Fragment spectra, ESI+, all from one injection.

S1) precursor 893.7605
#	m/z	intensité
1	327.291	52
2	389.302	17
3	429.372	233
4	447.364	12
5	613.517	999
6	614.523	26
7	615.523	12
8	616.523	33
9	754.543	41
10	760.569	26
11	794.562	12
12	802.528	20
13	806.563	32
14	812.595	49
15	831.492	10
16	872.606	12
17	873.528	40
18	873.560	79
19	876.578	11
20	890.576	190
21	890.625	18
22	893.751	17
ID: Tentative composition C58H101O6+. RT = 5.6 min.
Peaks:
327.291 = C20H39O3+
429.372 = C29H49O2+
613.517 = C40H69O4+
893.751 = C58H101O6+ precursor

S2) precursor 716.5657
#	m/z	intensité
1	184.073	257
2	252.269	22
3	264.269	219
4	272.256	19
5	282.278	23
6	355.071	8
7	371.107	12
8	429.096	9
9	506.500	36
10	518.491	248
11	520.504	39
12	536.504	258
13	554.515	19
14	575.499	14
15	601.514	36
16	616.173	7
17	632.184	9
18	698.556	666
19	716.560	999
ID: Neutral losses: H2O to 698.556, C6H12O6 to 536.504. No formula scored well. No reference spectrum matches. RT = 6.0 min

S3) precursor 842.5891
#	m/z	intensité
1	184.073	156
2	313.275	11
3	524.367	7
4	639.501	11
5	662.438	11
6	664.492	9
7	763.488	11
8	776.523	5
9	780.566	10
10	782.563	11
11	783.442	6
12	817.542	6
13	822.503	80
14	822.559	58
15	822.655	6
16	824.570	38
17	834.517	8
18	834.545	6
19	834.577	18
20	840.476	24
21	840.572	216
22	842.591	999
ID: Tentative composition C46H85NO10P+. RT = 5.3 min

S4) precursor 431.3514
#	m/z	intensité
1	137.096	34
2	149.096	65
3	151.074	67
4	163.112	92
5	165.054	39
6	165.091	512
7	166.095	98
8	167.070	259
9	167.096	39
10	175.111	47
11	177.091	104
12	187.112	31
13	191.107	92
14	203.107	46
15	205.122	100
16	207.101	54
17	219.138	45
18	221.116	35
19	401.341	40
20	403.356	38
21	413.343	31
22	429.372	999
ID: Tentative composition C28H47O3+. This scan alone may not settle the call. RT = 5.5 min

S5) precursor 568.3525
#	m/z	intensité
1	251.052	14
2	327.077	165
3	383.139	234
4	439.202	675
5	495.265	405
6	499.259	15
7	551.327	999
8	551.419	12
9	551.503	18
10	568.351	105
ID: Likely formula C34H47O4P ([M+NH4]+, ion C34H51NO4P+). RT = 5.7 min.
Structure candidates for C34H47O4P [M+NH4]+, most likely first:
bis(2,4-ditert-butylphenyl) phenyl phosphate, CC(C)(C)c1ccc(OP(=O)(Oc2ccccc2)Oc2ccc(C(C)(C)C)cc2C(C)(C)C)c(C(C)(C)C)c1 (22%)
CC(C)(C)c1ccc(OP(=O)(Oc2ccc(C(C)(C)C)cc2)Oc2ccc(C(C)(C)C)cc2C(C)(C)C)cc1 (in silico) (12%)
something else (66%)
Peaks:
327.077 = C18H16O4P+
383.139 = C22H24O4P+
439.202 = C26H32O4P+
495.265 = C30H40O4P+ (loss of C4H11N)
551.327 = C34H48O4P+ (loss of NH3)
568.351 = C34H51NO4P+ precursor

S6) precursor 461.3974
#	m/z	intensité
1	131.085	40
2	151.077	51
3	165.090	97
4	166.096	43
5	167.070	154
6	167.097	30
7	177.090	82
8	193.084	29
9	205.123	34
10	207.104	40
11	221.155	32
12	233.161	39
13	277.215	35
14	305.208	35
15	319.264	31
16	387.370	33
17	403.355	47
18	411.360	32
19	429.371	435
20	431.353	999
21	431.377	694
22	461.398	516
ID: Neutral losses: CH4O to 429.371. Small ions: 151.077 C9H11O2+. No formula scored well. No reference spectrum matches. RT = 5.5 min

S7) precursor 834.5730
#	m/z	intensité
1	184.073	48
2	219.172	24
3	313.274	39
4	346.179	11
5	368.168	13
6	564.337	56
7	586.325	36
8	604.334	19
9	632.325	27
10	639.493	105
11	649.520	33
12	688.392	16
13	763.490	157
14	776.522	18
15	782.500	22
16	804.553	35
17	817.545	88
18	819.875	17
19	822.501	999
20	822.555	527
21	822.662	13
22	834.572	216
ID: Tentative composition C48H76N5O7+. This ion alone may not settle the call. Some main peaks are unassigned, so the spectrum may be mixed. RT = 5.3 min

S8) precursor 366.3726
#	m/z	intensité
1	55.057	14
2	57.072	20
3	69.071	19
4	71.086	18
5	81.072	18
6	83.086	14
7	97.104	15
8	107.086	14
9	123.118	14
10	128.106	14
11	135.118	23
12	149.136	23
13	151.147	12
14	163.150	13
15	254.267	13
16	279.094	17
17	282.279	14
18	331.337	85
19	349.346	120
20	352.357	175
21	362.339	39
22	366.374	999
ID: Tentatively the lipid FA 24:1 amide (C24H47NO, [M+H]+). RT = 5.4 min.
Peaks:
71.086 = C5H11+
83.086 = C6H11+
107.086 = C8H11+
123.118 = C9H15+
135.118 = C10H15+
282.279 = C18H36NO+ (loss of C6H12)
331.337 = C24H43+ (loss of H2O + NH3)
349.346 = C24H45O+ (loss of NH3)
352.357 = C23H46NO+ (loss of CH2)
366.374 = C24H48NO+ precursor

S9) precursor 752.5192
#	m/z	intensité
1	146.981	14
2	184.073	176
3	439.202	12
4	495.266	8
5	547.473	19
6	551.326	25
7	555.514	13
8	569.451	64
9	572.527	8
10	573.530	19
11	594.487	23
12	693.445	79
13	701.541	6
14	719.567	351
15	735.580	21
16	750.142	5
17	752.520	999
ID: Tentative composition C40H76NNaO8P+. RT = 5.7 min

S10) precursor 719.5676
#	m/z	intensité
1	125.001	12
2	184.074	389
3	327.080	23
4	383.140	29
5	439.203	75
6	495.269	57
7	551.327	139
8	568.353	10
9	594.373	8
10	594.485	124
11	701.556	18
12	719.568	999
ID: Likely formula C39H79N2O7P ([M+H]+, ion C39H80N2O7P+). This scan alone may not settle the call. RT = 5.7 min.
Peaks:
594.485 = C32H69NO6P+
701.556 = C39H78N2O6P+ (loss of H2O)
719.568 = C39H80N2O7P+ precursor

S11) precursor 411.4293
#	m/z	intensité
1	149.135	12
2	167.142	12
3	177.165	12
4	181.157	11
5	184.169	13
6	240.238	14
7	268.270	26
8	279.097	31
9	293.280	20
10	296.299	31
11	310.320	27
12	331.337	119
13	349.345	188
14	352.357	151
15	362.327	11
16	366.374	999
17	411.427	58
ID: Neutral losses: C2H7N to 366.374, C3H9N to 352.357. Ranked ion formulas (unconfirmed): C26H55N2O+, score 0.19. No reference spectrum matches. RT = 5.4 min

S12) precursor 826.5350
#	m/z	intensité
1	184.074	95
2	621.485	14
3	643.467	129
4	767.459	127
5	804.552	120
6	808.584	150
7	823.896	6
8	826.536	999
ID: The ion is C46H78NNaO8P+. Likely class: Glycerophospholipids. RT = 5.7 min.
Peaks:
767.459 = C43H69NaO8P+ (loss of C3H9N)
826.536 = C46H78NNaO8P+ precursor

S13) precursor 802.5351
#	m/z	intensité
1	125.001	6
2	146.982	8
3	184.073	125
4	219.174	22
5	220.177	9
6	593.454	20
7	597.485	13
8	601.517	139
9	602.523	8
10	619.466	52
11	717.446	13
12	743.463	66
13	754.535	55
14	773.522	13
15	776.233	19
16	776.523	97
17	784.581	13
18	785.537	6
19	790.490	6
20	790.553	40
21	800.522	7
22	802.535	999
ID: Likely the lipid PC 38:8 (C46H76NO8P, [M+H]+). RT = 5.6 min.
Peaks:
219.174 = C15H23O+
601.517 = C39H69O4+
717.446 = C41H66O8P+ (loss of C5H11N)
743.463 = C43H68O8P+ (loss of C3H9N)
776.523 = C44H75NO8P+ (loss of C2H2)
802.535 = C46H77NO8P+ precursor

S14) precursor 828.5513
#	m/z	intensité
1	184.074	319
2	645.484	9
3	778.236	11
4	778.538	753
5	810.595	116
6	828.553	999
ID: Tentative composition C48H79NO8P+. RT = 5.5 min.
Peaks:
778.538 = C44H77NO8P+ (loss of C4H2)
828.553 = C48H79NO8P+ precursor

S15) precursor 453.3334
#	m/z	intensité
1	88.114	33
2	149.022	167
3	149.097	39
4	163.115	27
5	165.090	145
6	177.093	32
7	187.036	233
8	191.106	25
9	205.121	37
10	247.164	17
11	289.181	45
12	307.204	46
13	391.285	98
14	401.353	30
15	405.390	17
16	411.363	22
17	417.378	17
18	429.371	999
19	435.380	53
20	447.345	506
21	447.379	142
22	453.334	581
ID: Tentative composition C28H46NaO3+. This ion alone may not settle the call. Some main peaks are unassigned, so the spectrum may be mixed. RT = 5.5 min

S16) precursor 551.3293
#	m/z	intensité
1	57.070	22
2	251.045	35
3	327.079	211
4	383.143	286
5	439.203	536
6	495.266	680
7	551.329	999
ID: [M+H]+ of C34H47O4P; best candidate, uncertain: bis(2,4-ditert-butylphenyl) phenyl phosphate, CC(C)(C)c1ccc(OP(=O)(Oc2ccccc2)Oc2ccc(C(C)(C)C)cc2C(C)(C)C)c(C(C)(C)C)c1. Likely class: Organic phosphoric acids and derivatives. RT = 5.7 min.
Structure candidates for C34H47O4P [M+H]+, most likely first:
bis(2,4-ditert-butylphenyl) phenyl phosphate, CC(C)(C)c1ccc(OP(=O)(Oc2ccccc2)Oc2ccc(C(C)(C)C)cc2C(C)(C)C)c(C(C)(C)C)c1 (55%)
something else (45%)
Peaks:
327.079 = C18H16O4P+
383.143 = C22H24O4P+
439.203 = C26H32O4P+
495.266 = C30H40O4P+ (loss of C4H8)
551.329 = C34H48O4P+ precursor

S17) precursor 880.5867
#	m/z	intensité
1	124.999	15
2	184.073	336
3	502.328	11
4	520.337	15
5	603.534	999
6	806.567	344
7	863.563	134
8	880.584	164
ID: Tentative composition C45H87NO13P+. This scan alone may not settle the call. RT = 5.9 min.
Peaks:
603.534 = C39H71O4+
863.563 = C45H84O13P+ (loss of NH3)
880.584 = C45H87NO13P+ precursor

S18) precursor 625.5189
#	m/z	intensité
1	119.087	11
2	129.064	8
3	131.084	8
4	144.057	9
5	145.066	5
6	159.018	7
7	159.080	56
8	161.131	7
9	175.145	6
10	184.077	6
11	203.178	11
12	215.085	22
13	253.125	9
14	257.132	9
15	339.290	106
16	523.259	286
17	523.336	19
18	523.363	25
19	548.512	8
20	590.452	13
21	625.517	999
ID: Likely siloxane background ion. This scan alone may not settle the call. RT = 5.3 min

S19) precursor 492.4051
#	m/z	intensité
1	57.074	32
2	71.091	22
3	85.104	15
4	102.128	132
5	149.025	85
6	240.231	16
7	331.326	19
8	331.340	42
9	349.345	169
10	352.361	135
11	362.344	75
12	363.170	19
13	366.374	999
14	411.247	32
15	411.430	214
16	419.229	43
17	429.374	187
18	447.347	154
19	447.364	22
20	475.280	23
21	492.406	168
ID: Tentative composition C30H54NO4+. The call may need more than this one scan. RT = 5.4 min.
Peaks:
149.025 = C8H5O3+
362.344 = C24H44NO+
366.374 = C24H48NO+
429.374 = C29H49O2+ (loss of CH5NO2)
447.347 = C28H47O4+ (loss of C2H7N)
492.406 = C30H54NO4+ precursor

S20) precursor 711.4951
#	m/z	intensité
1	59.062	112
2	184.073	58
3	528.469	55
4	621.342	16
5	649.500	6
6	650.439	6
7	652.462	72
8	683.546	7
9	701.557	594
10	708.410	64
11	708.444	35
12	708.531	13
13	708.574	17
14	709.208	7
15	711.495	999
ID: Tentative composition C42H67N2O7+. This ion alone may not settle the call. RT = 5.5 min

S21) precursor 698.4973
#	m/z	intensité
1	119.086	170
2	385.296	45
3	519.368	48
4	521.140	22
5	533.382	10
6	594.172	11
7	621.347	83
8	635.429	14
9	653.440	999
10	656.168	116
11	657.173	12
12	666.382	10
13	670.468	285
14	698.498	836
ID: Neutral losses: C2H4 to 670.468, C2H7N to 653.440. Small ions: 119.086 C9H11+. Ranked ion formulas (unconfirmed): C35H73NO10P+, score 0.41; C42H68NO7+, score 0.19; C40H69NNaO7+, score 0.08. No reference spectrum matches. RT = 5.4 min

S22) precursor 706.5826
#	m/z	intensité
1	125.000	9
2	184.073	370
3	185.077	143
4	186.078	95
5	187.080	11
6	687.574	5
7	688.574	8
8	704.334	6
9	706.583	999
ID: Ranked ion formulas (unconfirmed): C38H81N3O6P+, score 0.23. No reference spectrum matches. RT = 5.9 min

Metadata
Sample origin: Mus musculus
Study design: Mouse dams were fed control, Mediterranean or Western high-fat diets, with or without bisphenol A, before and during pregnancy and lactation. Offspring were weaned onto control diet and their plasma was profiled by untargeted LC-MS at 10 months. The study asks whether prenatal diet affects metabolic programming.
Preparation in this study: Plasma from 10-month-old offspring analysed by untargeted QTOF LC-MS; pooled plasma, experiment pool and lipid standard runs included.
Sample: material: plasma; time: 10 months; treatment: maternal Western high-fat diet, no BPA
Dataset: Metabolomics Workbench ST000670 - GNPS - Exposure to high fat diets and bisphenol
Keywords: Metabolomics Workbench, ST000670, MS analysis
